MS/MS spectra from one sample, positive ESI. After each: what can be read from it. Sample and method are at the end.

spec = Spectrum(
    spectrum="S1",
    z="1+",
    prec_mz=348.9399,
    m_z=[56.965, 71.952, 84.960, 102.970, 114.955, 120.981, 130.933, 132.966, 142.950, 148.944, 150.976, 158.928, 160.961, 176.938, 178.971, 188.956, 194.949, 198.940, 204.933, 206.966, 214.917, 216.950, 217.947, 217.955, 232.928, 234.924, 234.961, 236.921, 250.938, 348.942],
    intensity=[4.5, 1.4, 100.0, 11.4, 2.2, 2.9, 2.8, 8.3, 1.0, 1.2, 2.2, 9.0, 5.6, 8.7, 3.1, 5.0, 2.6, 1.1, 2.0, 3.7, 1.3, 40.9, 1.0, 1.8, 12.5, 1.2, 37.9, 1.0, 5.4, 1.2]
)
Reads as inorganic or metal-containing ion. Elutes at 1.7 min.

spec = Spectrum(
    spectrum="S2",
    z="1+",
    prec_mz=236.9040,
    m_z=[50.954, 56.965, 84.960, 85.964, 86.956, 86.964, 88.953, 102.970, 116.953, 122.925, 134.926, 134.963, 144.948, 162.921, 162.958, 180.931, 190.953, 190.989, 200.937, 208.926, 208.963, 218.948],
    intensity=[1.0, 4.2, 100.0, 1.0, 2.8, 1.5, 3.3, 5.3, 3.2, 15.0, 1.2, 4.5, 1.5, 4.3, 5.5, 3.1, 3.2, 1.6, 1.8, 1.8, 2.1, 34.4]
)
Reads as inorganic or metal-containing ion. Elutes at 1.7 min.

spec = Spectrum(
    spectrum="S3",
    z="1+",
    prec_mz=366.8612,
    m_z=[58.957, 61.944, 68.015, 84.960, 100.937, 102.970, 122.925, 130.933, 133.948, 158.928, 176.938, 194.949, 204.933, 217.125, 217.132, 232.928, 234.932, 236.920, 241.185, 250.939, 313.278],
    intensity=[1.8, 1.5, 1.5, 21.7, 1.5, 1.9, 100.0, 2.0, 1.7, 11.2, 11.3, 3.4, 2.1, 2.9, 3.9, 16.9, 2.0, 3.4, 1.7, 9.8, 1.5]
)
Reads as inorganic or metal-containing ion. Elutes at 1.7 min.

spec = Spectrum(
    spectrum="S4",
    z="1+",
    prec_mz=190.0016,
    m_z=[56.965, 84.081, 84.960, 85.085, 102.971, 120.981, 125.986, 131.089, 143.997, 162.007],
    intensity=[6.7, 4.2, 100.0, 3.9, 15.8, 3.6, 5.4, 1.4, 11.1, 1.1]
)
Reads as inorganic or metal-containing ion. Elutes at 1.7 min.

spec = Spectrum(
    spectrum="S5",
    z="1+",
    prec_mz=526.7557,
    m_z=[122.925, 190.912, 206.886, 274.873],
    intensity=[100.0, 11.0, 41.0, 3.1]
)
Reads as inorganic or metal-containing ion. Elutes at 1.8 min.

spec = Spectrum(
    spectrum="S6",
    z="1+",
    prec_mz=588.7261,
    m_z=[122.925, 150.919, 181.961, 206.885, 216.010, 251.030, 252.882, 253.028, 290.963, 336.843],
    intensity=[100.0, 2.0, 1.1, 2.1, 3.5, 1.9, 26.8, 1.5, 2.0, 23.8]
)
Reads as inorganic or metal-containing ion. Elutes at 1.8 min.

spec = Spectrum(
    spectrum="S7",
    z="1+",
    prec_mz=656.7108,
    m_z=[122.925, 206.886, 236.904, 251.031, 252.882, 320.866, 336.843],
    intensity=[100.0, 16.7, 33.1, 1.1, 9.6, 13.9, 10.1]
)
Reads as inorganic or metal-containing ion. Elutes at 1.8 min.

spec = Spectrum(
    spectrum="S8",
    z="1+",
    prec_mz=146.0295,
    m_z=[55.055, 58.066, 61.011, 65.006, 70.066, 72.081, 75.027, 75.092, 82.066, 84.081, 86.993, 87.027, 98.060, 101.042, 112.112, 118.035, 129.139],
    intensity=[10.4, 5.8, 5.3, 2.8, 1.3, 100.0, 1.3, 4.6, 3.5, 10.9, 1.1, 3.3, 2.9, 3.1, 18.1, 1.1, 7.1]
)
Fragments with one fitting formula: 58.066 C3H8N+, 55.055 C4H7+. No formula scored well. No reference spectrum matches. Elutes at 1.8 min.

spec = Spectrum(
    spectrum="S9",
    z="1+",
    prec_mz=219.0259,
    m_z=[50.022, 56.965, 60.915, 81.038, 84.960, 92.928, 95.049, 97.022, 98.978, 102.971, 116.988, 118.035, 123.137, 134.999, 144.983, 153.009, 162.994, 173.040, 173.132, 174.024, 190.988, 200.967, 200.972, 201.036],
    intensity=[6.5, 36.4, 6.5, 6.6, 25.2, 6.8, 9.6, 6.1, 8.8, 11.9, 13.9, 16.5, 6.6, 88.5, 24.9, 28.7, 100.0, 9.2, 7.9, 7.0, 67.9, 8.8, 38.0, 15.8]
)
Fragments with one fitting formula: 95.049 C6H7O+. No formula scored well. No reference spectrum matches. Elutes at 1.8 min.

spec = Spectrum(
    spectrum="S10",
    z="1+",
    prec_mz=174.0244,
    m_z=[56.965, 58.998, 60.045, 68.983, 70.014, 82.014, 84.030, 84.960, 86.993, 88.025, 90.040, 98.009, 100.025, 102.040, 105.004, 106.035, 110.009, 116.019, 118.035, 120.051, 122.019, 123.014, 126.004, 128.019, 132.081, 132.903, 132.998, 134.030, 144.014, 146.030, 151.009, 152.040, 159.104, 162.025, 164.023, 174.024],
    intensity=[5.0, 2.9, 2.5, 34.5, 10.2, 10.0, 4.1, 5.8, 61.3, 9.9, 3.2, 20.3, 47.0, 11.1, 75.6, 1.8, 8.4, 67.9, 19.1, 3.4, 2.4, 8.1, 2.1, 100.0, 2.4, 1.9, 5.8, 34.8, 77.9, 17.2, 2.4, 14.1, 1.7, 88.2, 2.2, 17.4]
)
Reads as magnesium adduct ion (MgC4H8NO5+). A better scan would help confirm this. Elutes at 1.8 min.

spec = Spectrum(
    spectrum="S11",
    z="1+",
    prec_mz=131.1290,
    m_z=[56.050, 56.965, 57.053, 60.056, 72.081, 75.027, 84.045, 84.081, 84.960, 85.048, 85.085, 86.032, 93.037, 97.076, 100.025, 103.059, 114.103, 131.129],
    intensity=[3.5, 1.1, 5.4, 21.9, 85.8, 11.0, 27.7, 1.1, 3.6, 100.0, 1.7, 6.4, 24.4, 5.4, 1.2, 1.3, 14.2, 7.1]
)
Composition C5H15N4+; not identified further. A better scan would help confirm this. Much of the strong signal is not assigned to this ion. Elutes at 1.8 min.

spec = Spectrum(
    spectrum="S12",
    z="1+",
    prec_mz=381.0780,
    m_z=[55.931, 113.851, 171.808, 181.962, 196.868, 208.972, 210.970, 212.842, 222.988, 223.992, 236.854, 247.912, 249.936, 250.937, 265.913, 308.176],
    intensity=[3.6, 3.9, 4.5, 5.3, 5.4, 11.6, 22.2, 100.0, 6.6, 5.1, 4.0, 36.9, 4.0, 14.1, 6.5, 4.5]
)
Reads as inorganic or metal-containing ion. Elutes at 1.8 min.

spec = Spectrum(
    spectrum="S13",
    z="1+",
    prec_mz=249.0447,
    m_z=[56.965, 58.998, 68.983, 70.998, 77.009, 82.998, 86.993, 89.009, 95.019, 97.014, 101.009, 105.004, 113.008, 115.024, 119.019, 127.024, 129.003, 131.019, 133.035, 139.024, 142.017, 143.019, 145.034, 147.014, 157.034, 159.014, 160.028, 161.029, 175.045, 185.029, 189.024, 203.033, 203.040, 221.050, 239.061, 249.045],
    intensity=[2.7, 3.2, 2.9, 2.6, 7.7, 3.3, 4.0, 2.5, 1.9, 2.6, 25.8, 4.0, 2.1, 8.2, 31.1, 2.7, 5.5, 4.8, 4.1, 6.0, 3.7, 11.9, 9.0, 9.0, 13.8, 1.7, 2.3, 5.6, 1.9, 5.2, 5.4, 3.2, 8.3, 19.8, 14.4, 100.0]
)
Neutral losses: CO to 221.050, CH2O2 to 203.040, C2H4O2 to 189.024, CH2O2 + H2O to 185.029. No formula scored well. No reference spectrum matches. Elutes at 1.8 min.

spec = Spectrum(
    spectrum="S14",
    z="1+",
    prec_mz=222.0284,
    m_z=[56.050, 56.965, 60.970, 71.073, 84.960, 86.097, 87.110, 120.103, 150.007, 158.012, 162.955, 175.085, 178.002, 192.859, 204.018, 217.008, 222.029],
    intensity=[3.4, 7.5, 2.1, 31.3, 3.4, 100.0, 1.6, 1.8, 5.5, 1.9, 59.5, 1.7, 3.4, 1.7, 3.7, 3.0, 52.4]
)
Tentatively Phosphocholine, C[N+](C)(C)CCOP(=O)([O-])O (C5H14NO4P, [M+K]+). Elutes at 1.8 min.
Structure candidates for C5H14NO4P [M+K]+, most likely first: Phosphocholine, C[N+](C)(C)CCOP(=O)([O-])O, p=56%; not listed, p=44%
Peak formulas, by exact mass: 86.097 C5H12N+; 162.955 C2H5KO4P+ (C3H9N lost); 222.029 precursor

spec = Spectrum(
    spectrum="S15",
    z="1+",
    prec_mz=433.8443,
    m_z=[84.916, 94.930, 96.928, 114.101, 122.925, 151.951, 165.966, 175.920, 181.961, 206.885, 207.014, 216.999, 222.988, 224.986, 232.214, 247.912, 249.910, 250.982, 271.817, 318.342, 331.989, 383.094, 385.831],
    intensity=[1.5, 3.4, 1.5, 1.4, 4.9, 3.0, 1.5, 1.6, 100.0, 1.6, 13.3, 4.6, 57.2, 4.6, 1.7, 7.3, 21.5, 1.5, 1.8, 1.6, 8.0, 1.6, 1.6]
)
Reads as inorganic or metal-containing ion. Elutes at 1.8 min.

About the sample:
Sample origin: Arabidopsis thaliana
Acquired on: Q Exactive
Genotype: wild type (Col)
Material: leaves
Time: 1 h after wounding
Extract: methanol-water (1:1)
Method: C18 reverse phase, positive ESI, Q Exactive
Setting: ambient light
Treatment: wounding
Project: Athaliana WT mutant 0-6h positive mode
